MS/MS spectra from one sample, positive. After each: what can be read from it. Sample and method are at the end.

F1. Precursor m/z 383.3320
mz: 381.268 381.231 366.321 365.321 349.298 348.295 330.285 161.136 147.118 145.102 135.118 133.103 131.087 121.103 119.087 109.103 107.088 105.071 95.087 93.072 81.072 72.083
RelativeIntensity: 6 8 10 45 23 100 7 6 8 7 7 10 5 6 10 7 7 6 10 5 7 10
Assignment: Precursor loses H2O to 365.321, H2O + NH3 to 348.295. Small ions: 135.118 C10H15+, 121.103 C9H13+, 109.103 C8H13+, 95.087 C7H11+, 93.072 C7H9+. Formula candidates: C22H43N2O3+, score 0.12. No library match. tR 296 s.

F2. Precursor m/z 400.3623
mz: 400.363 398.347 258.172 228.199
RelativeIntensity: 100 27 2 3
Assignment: Formula candidates: C27H46NO+, score 0.28; C24H50NOS+, score 0.15. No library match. tR 297 s.

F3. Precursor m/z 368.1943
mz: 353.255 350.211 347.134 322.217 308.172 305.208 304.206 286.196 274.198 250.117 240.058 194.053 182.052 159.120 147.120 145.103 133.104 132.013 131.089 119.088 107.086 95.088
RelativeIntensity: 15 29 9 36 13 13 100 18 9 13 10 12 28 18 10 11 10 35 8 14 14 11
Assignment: Precursor loses C2H4O2 to 308.172. Best ion formula, uncertain: C19H30NO4S+. A better scan would help confirm this. Estimated probability 0.68. tR 297 s.

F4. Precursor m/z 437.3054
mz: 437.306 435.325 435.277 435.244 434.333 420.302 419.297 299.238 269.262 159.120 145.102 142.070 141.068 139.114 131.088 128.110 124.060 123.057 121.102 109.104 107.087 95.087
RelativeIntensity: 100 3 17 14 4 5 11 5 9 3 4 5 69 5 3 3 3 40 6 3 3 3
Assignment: Precursor loses H2O to 419.297. Small ions: 139.114 C9H15O+, 121.102 C9H13+. Formula: undetermined. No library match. tR 298 s.

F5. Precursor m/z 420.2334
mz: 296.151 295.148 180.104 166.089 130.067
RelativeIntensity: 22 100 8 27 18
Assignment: Main product ions: 180.104 C10H14NO2+, 166.089 C9H12NO2+, 130.067 C9H8N+. Best ion formula, uncertain: C25H30N3O3+. Estimated probability 0.61. tR 298 s.

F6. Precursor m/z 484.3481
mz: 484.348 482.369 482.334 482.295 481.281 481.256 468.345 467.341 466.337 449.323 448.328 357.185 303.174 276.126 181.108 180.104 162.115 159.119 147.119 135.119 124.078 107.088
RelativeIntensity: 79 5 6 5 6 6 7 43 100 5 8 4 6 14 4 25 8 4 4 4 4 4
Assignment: Precursor loses H2O to 466.337. Best ion formula, uncertain: C30H46NO4+. A better scan would help confirm this. Estimated probability 0.64. tR 299 s.

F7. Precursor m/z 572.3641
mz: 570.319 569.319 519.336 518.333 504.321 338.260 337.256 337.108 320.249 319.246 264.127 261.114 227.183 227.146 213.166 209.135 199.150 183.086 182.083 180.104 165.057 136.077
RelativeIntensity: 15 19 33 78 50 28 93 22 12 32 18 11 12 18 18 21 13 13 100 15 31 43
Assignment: Precursor loses 3 H2O to 518.333. Formula candidates: C26H54NO12+, score 0.26. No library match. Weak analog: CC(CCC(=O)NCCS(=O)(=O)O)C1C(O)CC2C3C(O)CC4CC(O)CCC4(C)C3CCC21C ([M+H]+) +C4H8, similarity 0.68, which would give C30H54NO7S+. tR 300 s.

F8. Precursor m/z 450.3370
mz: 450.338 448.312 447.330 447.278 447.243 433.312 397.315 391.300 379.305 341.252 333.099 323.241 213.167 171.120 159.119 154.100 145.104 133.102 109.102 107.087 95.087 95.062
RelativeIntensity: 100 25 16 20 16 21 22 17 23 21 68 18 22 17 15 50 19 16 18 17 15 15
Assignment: Precursor loses NH3 to 433.312. Small ions: 107.087 C8H11+, 95.087 C7H11+, 95.062 C5H7N2+. Formula: undetermined. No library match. tR 300 s.

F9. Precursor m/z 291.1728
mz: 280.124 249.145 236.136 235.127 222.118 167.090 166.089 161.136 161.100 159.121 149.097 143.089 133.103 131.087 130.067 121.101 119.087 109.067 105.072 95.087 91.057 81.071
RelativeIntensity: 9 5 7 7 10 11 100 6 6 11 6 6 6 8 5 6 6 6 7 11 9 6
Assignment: Small ions: 109.067 C7H9O+, 95.087 C7H11+, 81.071 C6H9+. Formula candidates: C13H27N2O3S+, score 0.21; C16H23N2O3+, score 0.09. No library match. tR 302 s.

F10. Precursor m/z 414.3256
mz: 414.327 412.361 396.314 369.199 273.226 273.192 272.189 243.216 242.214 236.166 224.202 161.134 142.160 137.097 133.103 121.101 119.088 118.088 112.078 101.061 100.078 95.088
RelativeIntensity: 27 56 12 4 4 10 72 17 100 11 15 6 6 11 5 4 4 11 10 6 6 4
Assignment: Precursor loses H2O to 396.314. Best ion formula, uncertain: C23H44NO5+. This spectrum alone may not be enough to confirm it. Estimated probability 0.62. tR 303 s.

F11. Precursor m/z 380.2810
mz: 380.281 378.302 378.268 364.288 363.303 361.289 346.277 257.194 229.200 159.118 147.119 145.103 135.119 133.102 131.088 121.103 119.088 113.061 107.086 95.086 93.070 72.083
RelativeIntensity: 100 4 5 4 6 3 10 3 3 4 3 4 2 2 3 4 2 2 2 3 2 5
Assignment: Assigned ions: 159.118 C12H15+, 145.103 C11H13+, 131.088 C10H11+, 121.103 C9H13+. Best ion formula, uncertain: C22H38NO4+. Estimated probability 0.52. tR 303 s.

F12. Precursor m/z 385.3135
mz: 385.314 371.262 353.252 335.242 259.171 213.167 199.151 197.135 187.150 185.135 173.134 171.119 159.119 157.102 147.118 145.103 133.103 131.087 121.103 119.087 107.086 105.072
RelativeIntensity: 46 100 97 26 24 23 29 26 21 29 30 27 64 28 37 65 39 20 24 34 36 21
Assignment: Ion formula C26H41O2+; adduct and structure open. A better scan would help confirm this. Estimated probability 0.98. tR 306 s.

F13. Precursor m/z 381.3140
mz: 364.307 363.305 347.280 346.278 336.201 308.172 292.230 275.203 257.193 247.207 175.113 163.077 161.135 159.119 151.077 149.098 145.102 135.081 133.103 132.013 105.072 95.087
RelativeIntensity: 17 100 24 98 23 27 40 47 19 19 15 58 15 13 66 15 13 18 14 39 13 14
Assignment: Precursor loses H2O to 363.305, H2O + NH3 to 346.278. Fragments: 363.305 C22H39N2O2+, 346.278 C22H36NO2+. Best ion formula, uncertain: C22H41N2O3+. Estimated probability 0.55. tR 307 s.

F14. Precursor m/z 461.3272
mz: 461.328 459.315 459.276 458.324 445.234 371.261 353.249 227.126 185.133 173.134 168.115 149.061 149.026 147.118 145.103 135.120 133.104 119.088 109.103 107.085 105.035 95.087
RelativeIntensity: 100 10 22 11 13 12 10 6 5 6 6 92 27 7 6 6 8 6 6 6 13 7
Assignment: Small ions: 109.103 C8H13+, 95.087 C7H11+. Formula: undetermined. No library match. tR 307 s.

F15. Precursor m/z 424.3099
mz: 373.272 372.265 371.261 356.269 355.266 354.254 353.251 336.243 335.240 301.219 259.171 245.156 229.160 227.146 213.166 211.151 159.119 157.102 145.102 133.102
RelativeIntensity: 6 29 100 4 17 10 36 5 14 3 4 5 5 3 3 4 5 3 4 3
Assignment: Assigned ions: 371.261 C24H35O3+, 353.251 C24H33O2+. Likely 3-Dehydrocholic acid, CC(CCC(=O)O)C1CCC2C3C(O)CC4CC(=O)CCC4(C)C3CC(O)C12C or a close isomer (C24H38O5, [M+NH4]+). Likely class: Steroids and steroid derivatives. Estimated probability 0.86. tR 308 s.
Structure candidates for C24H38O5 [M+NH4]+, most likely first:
  3-Dehydrocholic acid, CC(CCC(=O)O)C1CCC2C3C(O)CC4CC(=O)CCC4(C)C3CC(O)C12C (0.38)
  not listed (0.62)

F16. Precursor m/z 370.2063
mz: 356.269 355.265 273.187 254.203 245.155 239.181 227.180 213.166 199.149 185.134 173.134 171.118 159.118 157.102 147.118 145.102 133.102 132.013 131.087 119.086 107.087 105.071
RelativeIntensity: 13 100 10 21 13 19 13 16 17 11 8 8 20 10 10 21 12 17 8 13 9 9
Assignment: Ion C19H32NO4S+, likely [M+H]+ of C19H31NO4S; structure open. Likely class: Carboxylic acids and derivatives. A better scan would help confirm this. Estimated probability 0.80. tR 314 s.

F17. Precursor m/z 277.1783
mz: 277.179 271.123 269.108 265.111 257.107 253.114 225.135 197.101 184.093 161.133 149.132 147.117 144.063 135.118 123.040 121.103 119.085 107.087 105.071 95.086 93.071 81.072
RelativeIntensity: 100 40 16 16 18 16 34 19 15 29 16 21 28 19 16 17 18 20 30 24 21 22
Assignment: Small ions: 135.118 C10H15+, 121.103 C9H13+, 107.087 C8H11+, 93.071 C7H9+, 81.072 C6H9+. Formula: undetermined. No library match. tR 318 s.

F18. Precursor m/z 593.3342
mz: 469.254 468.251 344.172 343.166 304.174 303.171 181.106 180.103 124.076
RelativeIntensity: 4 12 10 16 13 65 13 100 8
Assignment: [M+H]+ of C33H44N4O6; best candidate, uncertain: Urobilinogen, CCC1=C(C)C(Cc2[nH]c(Cc3[nH]c(CC4NC(=O)C(C)=C4CC)c(C)c3CCC(=O)O)c(CCC(=O)O)c2C)NC1=O. Likely class: Tetrapyrroles and derivatives. A better scan would help confirm this. Estimated probability 0.59. tR 320 s.
Structure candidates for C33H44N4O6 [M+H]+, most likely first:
  Urobilinogen, CCC1=C(C)C(Cc2[nH]c(Cc3[nH]c(CC4NC(=O)C(C)=C4CC)c(C)c3CCC(=O)O)c(CCC(=O)O)c2C)NC1=O (0.59)
  CCC1=C(C)C(Cc2[nH]c(Cc3[nH]c(CC4NC(=O)C(CC)=C4C)c(C)c3CCC(=O)O)c(CCC(=O)O)c2C)NC1=O (0.05)
  not listed (0.36)

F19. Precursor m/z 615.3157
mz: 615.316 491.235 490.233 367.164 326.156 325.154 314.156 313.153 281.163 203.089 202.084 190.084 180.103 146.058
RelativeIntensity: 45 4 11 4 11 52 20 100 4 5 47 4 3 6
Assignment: [M+Na]+ of C33H44N4O6; best candidate, uncertain: Urobilinogen, CCC1=C(C)C(Cc2[nH]c(Cc3[nH]c(CC4NC(=O)C(C)=C4CC)c(C)c3CCC(=O)O)c(CCC(=O)O)c2C)NC1=O. Likely class: Tetrapyrroles and derivatives. Estimated probability 0.55. tR 321 s.
Structure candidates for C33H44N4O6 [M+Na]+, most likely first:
  Urobilinogen, CCC1=C(C)C(Cc2[nH]c(Cc3[nH]c(CC4NC(=O)C(C)=C4CC)c(C)c3CCC(=O)O)c(CCC(=O)O)c2C)NC1=O (0.55)
  CCC1=C(C)C(Cc2[nH]c(Cc3[nH]c(CC4NC(=O)C(CC)=C4C)c(C)c3CCC(=O)O)c(CCC(=O)O)c2C)NC1=O (0.16)
  not listed (0.29)

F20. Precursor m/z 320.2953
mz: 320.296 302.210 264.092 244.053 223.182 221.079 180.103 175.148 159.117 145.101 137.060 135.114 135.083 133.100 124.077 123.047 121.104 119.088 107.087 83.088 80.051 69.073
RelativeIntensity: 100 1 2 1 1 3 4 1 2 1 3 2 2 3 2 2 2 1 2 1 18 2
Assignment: Ion C21H38NO+, likely [M]+ of C21H38NO; structure open. Likely class: Pyridines and derivatives. A better scan would help confirm this. Estimated probability 0.77. tR 322 s.
Structure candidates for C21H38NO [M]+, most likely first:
  16-pyridin-1-ium-1-ylhexadecan-1-ol, OCCCCCCCCCCCCCCCC[n+]1ccccc1 (0.13)
  not listed (0.87)

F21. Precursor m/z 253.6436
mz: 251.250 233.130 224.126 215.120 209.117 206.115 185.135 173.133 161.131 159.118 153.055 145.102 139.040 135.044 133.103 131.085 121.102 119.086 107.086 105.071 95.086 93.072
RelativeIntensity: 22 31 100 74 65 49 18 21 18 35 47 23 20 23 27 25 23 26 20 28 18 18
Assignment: Formula: undetermined. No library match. tR 324 s.

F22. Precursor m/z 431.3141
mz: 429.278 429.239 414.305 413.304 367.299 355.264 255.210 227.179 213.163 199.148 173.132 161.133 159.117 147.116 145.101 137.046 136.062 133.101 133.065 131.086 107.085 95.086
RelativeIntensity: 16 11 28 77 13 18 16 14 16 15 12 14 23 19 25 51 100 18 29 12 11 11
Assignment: Precursor loses H2O to 413.304, CH2O2 + H2O to 367.299. Peaks explained: 413.304 C27H41O3+, 159.117 C12H15+, 145.101 C11H13+, 133.065 C9H9O+. Ion formula C27H43O4+; adduct and structure open. Likely class: Steroids and steroid derivatives. Estimated probability 0.99. tR 329 s.

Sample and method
Sample origin: Homo sapiens
Instrument: impact
Study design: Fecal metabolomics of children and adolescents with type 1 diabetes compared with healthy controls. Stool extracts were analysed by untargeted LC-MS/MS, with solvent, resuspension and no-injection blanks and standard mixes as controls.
Method: C18 reverse phase, positive ESI, Bruker Maxis Impact
Clinical group: healthy
Extract: methanol-water (1:1)
Material: feces
Study: SEED Grants - - Fecal
